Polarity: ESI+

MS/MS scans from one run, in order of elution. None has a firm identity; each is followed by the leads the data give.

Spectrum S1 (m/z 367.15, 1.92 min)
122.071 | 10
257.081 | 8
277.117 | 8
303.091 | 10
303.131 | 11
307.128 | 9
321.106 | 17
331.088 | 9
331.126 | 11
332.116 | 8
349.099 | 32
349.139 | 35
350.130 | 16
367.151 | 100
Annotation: By mass alone: 122.071 C6H8N3+.

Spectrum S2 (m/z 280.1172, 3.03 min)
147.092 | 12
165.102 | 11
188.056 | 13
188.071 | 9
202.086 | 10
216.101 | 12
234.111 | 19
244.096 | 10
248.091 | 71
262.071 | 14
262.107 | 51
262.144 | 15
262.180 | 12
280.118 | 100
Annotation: By mass alone: 147.092 C9H11N2+.

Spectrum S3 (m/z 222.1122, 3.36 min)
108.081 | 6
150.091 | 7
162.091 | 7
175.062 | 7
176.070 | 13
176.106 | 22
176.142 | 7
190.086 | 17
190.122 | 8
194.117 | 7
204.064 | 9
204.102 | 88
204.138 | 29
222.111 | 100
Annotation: By mass alone: 150.091 C9H12NO+, 108.081 C7H10N+.

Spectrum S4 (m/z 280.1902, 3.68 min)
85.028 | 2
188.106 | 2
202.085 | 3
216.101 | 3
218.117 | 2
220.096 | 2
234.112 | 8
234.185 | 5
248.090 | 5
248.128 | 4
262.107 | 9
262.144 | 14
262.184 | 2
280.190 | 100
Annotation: By mass alone: 85.028 C4H5O2+.

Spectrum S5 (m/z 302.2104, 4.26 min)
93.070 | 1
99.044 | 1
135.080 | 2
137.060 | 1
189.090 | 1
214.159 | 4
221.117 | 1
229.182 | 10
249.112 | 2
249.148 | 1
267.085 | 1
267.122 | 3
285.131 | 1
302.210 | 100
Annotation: By mass alone: 135.080 C9H11O+, 99.044 C5H7O2+, 93.070 C7H9+.

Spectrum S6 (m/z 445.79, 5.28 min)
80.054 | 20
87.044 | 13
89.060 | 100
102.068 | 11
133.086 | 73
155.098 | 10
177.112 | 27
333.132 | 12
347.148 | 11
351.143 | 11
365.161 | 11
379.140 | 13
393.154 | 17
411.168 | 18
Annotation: By mass alone: 133.086 C6H13O3+, 89.060 C4H9O2+, 87.044 C4H7O2+. Often a marker: 133.086 (polyethylene glycol unit), 89.060 (polyethylene glycol unit); isomers are possible.

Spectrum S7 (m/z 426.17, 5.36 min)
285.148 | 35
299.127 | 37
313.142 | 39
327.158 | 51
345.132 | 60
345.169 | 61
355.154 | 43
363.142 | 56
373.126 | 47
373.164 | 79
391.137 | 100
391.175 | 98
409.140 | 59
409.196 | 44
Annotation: No confident match or formula.

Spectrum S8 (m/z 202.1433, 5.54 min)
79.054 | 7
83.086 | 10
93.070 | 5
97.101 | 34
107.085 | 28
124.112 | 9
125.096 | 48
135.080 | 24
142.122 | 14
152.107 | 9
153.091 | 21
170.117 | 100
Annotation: By mass alone: 124.112 C8H14N+, 97.101 C7H13+, 83.086 C6H11+.

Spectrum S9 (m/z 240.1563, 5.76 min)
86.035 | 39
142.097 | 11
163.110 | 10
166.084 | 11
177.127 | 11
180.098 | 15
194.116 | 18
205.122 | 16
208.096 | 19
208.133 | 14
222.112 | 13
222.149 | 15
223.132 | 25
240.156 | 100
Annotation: Unknown.

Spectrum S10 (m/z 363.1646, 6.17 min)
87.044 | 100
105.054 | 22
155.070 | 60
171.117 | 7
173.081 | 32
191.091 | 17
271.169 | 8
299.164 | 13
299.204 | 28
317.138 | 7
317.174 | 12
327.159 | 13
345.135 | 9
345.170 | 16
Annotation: By mass alone: 155.070 C8H11O3+, 105.054 C4H9O3+, 87.044 C4H7O2+.

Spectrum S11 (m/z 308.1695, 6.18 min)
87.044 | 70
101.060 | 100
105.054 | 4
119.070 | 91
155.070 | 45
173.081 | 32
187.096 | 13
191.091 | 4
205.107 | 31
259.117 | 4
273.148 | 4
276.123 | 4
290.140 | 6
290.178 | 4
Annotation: By mass alone: 119.070 C5H11O3+, 101.060 C5H9O2+, 87.044 C4H7O2+.

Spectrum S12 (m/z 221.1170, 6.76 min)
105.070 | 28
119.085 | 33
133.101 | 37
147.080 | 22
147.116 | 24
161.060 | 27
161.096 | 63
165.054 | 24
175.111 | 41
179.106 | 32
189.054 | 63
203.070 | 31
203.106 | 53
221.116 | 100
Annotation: By mass alone: 147.116 C11H15+, 133.101 C10H13+, 119.085 C9H11+, 105.070 C8H9+.

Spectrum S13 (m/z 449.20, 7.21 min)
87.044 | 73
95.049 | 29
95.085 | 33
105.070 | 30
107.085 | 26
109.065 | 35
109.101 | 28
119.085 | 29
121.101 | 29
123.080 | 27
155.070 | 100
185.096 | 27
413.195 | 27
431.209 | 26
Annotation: By mass alone: 155.070 C8H11O3+, 121.101 C9H13+, 119.085 C9H11+, 109.101 C8H13+, 107.085 C8H11+, 105.070 C8H9+, 95.085 C7H11+, 87.044 C4H7O2+.

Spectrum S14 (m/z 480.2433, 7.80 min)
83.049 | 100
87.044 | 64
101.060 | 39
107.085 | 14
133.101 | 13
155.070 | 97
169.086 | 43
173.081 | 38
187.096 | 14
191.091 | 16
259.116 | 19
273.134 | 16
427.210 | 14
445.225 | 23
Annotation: By mass alone: 133.101 C10H13+, 107.085 C8H11+, 101.060 C5H9O2+, 87.044 C4H7O2+, 83.049 C5H7O+.

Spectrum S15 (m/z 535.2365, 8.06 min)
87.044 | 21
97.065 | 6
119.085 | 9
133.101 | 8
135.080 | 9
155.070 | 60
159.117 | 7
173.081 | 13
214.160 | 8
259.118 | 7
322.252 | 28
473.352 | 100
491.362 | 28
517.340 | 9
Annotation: By mass alone: 159.117 C12H15+, 155.070 C8H11O3+, 135.080 C9H11O+, 133.101 C10H13+, 119.085 C9H11+, 97.065 C6H9O+, 87.044 C4H7O2+.
